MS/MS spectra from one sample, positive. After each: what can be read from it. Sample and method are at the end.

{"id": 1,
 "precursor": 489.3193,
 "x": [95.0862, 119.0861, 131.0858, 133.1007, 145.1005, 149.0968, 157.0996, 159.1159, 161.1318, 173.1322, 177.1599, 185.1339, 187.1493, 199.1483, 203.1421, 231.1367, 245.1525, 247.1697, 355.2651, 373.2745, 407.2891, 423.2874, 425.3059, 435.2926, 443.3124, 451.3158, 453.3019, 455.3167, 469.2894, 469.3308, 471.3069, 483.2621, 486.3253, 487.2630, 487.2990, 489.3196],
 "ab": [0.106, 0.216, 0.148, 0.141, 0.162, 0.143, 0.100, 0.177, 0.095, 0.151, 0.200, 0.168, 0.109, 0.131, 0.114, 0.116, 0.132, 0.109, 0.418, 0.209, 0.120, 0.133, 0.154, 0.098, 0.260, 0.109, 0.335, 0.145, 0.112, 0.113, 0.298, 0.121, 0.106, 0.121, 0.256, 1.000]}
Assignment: Composition C29H45O6+; not identified further. Retention 4.8 min.

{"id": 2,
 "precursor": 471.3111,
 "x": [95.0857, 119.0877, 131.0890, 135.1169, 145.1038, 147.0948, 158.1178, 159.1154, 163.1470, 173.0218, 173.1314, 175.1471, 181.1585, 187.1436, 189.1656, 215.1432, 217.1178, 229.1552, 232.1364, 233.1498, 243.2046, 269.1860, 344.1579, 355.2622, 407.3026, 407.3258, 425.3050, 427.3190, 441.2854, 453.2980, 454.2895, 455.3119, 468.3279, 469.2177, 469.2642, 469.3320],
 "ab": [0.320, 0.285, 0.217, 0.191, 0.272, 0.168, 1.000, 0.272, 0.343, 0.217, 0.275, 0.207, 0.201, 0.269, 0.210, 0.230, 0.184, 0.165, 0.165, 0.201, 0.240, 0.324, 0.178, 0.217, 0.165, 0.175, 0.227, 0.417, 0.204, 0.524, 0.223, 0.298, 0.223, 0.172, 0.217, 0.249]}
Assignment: Composition C29H43O5+; not identified further. A better scan would help confirm this. Retention 4.8 min.

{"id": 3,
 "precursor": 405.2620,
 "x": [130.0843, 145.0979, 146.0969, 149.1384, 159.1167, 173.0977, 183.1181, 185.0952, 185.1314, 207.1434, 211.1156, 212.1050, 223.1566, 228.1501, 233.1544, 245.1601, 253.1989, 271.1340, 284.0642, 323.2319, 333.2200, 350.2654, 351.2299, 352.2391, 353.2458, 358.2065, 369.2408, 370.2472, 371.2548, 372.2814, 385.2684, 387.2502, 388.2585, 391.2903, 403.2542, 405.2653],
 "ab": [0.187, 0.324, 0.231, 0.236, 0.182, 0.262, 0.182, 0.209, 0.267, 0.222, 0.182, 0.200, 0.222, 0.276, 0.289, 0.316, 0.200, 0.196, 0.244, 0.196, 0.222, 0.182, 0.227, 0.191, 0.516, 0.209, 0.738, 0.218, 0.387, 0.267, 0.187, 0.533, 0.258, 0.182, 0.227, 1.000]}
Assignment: Composition C24H37O5+; not identified further. Retention 4.9 min.

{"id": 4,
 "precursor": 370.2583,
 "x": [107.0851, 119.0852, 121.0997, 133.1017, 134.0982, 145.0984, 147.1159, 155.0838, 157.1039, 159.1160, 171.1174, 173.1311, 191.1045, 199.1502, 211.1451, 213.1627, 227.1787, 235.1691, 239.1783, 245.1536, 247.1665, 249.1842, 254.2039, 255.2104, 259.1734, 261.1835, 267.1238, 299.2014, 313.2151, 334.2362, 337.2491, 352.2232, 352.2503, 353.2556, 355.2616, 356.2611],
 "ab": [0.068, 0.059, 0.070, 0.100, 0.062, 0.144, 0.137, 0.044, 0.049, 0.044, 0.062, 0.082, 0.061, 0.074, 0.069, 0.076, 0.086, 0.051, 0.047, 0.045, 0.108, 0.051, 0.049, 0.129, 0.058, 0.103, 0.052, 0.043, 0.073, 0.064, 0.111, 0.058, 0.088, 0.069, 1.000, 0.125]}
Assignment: By mass alone: 171.1174 C13H15+, 147.1159 C11H15+, 133.1017 C10H13+, 119.0852 C9H11+, 107.0851 C8H11+. Retention 4.8 min.

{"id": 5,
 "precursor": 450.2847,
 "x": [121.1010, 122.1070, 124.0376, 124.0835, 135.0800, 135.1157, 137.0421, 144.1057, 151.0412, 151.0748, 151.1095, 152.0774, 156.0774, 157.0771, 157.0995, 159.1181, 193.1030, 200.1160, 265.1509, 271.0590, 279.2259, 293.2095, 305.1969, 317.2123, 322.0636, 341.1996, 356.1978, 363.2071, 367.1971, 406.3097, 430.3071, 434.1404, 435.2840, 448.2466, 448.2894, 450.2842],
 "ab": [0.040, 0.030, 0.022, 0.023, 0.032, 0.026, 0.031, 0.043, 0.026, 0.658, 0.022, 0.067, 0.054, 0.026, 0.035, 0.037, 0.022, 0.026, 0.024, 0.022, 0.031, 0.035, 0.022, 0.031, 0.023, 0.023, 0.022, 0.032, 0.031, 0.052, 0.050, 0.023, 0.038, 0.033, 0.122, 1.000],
 "assignment": ["C9H13+", "", "", "", "C9H11O+", "", "", "", "", "C9H11O2+", "", "", "", "", "", "", "", "", "", "", "", "C18H29O3+", "", "", "", "", "", "", "", "", "", "", "", "", "", "C25H40NO6+ (precursor)"]}
Assignment: Best ion formula, uncertain: C25H40NO6+. A better scan would help confirm this. Retention 4.6 min.

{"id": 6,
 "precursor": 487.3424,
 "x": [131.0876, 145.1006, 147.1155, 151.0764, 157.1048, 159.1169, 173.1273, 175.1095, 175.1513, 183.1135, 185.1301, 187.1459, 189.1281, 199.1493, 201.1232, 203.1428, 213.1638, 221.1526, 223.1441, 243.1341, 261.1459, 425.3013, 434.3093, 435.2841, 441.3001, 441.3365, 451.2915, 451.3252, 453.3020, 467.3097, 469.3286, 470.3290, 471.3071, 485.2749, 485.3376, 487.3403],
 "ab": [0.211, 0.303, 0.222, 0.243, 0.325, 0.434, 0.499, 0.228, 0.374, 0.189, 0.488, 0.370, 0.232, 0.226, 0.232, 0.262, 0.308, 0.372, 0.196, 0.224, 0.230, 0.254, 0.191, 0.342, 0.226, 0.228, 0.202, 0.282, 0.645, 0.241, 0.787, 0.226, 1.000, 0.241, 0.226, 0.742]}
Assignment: Best ion formula, uncertain: C30H47O5+. Retention 4.9 min.

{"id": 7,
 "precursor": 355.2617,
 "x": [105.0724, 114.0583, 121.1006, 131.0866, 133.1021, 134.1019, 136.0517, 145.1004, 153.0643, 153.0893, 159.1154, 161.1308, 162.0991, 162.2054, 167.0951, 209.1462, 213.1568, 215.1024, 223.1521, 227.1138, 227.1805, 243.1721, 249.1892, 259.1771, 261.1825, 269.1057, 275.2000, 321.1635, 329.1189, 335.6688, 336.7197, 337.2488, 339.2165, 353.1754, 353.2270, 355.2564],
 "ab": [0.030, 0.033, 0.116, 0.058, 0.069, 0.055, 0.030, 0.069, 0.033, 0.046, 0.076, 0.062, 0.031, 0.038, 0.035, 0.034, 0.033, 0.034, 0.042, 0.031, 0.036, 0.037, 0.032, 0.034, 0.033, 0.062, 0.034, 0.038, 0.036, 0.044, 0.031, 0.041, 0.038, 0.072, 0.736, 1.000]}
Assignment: By mass alone: 145.1004 C11H13+, 121.1006 C9H13+. Retention 4.8 min.

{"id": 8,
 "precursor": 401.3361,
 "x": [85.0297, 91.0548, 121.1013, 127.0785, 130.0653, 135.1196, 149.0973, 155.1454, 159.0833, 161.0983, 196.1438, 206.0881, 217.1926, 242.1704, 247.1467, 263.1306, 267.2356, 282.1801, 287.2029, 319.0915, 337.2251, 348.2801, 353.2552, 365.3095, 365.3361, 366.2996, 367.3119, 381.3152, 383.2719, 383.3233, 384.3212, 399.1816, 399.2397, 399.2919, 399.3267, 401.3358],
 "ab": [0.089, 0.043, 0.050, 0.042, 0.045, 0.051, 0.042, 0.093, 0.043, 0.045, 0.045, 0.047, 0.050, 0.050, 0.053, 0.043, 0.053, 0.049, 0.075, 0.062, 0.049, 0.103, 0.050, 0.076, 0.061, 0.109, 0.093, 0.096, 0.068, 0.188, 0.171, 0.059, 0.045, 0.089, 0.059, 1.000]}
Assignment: Best ion formula, uncertain: C22H45N2O4+. A better scan would help confirm this. Retention 4.6 min.

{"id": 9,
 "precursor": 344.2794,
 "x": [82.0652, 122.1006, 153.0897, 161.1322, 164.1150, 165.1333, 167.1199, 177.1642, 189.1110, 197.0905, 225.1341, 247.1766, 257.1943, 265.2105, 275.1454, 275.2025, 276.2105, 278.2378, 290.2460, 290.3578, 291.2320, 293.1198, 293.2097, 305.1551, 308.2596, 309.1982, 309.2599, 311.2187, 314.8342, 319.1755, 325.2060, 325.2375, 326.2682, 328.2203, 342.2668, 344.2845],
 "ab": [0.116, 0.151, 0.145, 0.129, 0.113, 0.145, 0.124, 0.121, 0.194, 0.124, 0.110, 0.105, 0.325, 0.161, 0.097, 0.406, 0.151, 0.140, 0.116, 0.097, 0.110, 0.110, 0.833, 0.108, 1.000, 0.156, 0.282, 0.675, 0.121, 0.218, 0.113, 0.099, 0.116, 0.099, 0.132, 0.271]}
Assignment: Best ion formula, uncertain: C19H38NO4+. Much of the strong signal is not assigned to this ion. Retention 4.6 min.

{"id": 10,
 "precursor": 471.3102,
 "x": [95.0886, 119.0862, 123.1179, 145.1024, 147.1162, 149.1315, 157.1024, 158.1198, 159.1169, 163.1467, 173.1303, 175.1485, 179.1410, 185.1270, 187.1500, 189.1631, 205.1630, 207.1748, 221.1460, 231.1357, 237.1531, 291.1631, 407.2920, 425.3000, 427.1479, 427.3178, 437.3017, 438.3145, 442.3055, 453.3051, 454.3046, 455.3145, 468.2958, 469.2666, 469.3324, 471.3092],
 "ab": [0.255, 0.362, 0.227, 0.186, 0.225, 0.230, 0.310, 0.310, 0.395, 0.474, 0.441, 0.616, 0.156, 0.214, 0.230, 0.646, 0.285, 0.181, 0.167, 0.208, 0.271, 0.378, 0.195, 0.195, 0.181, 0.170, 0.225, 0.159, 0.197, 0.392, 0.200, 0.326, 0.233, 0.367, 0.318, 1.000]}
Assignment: Best ion formula, uncertain: C29H43O5+. Retention 4.7 min.

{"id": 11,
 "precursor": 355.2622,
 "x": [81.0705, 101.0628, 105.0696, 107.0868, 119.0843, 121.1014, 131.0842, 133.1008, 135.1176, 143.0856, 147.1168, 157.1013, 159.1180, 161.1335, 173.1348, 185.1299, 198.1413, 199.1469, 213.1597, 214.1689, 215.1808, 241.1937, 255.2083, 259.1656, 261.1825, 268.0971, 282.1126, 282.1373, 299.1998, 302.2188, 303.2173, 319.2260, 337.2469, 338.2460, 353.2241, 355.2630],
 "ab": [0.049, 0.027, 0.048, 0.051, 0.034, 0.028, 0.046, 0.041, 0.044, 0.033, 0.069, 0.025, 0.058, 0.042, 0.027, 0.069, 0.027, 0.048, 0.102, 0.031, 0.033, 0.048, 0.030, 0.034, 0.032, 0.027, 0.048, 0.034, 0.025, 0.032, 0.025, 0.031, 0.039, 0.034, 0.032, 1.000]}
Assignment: Composition C24H35O2+; not identified further. Retention 4.7 min.

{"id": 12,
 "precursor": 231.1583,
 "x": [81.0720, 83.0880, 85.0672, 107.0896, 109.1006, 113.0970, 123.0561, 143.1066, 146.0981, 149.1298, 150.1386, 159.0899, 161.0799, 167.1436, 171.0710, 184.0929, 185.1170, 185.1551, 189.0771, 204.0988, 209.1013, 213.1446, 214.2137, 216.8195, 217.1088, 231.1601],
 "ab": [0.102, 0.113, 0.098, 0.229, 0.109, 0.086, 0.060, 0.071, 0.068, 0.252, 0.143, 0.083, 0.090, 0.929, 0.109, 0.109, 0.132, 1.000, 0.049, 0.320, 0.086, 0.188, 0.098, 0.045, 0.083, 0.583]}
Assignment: Ion C12H23O4+, likely [M+H]+ of C12H22O4; structure open. Retention 4.7 min.

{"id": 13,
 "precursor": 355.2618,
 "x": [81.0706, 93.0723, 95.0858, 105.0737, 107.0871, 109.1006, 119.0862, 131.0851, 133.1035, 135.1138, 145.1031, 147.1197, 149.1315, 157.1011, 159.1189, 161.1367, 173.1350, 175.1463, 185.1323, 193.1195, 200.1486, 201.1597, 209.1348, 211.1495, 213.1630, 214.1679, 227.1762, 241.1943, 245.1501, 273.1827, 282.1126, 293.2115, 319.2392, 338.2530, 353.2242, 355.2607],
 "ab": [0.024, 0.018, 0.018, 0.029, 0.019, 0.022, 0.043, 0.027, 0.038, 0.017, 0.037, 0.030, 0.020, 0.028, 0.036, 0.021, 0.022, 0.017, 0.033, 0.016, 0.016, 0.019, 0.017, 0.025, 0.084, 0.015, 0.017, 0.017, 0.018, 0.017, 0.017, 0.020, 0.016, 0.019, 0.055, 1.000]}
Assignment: Composition C24H35O2+; not identified further. Possibly formed in the source. Retention 4.7 min.

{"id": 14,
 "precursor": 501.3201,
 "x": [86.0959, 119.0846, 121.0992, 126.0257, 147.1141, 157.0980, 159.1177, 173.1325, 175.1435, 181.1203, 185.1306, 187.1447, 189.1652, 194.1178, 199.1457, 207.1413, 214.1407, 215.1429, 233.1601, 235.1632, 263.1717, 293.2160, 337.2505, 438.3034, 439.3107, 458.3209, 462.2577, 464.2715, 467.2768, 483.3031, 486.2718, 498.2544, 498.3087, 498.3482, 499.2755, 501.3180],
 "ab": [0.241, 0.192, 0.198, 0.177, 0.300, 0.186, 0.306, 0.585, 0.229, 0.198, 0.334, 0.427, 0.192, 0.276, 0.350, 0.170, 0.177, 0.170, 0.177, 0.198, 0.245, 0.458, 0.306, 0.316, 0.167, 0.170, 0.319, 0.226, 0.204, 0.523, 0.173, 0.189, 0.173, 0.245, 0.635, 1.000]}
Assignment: By mass alone: 173.1325 C13H17+, 119.0846 C9H11+, 86.0959 C5H12N+. Retention 4.6 min.

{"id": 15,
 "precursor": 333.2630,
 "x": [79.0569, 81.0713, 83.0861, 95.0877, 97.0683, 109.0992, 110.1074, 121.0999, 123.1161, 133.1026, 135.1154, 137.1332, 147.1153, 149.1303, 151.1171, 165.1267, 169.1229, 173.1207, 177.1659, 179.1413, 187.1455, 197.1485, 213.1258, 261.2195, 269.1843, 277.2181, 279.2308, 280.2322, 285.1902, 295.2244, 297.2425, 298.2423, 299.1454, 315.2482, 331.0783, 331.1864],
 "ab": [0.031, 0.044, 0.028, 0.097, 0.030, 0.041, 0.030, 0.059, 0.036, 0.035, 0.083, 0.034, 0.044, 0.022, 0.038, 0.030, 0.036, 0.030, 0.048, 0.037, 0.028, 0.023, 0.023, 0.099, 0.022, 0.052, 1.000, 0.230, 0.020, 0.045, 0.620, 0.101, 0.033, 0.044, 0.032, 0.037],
 "assignment": ["", "", "", "", "", "", "", "C9H13+", "", "", "", "", "", "", "", "", "", "", "", "", "", "", "", "C18H29O+", "", "", "C18H31O2+", "", "", "", "C18H33O3+", "", "", "", "", ""]}
Assignment: Ion C18H37O5+, likely [M+H]+ of C18H36O5; structure open. A better scan would help confirm this. Retention 4.7 min.
Chance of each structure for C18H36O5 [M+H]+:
9,10,12-trihydroxyoctadecanoic acid, CCCCCCC(O)CC(O)C(O)CCCCCCCC(=O)O (0.06)
Isophloionolic acid, O=C(O)CCCCCCCC(O)C(O)CCCCCCCCO (0.04)
9,10,13-trihydroxystearic acid, CCCCCC(O)CCC(O)C(O)CCCCCCCC(=O)O (0.03)
none of these (0.87)

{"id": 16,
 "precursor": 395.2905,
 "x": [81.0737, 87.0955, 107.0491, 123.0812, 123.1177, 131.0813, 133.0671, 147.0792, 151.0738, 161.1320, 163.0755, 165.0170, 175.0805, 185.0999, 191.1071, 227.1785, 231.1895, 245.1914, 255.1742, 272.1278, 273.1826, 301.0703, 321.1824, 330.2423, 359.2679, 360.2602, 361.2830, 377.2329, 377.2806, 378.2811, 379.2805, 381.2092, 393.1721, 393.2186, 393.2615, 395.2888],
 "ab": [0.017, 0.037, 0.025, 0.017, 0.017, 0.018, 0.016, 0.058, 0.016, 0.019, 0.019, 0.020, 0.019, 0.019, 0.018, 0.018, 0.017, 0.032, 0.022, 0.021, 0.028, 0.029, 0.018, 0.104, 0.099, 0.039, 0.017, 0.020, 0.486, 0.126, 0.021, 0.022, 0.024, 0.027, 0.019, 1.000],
 "assignment": ["", "", "C7H7O+", "", "", "", "", "C10H11O+", "", "", "", "C8H5O4+", "", "", "", "", "", "", "", "", "", "", "", "C21H32NO2+", "C22H35N2O2+", "", "", "", "C22H37N2O3+", "", "", "", "", "", "", "C22H39N2O4+ (precursor)"]}
Assignment: Ion C22H39N2O4+, likely [M+H]+ of C22H38N2O4; structure open. A better scan would help confirm this. Retention 4.9 min.

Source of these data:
Sample origin: Mus musculus
Acquired on: maXis
Preparation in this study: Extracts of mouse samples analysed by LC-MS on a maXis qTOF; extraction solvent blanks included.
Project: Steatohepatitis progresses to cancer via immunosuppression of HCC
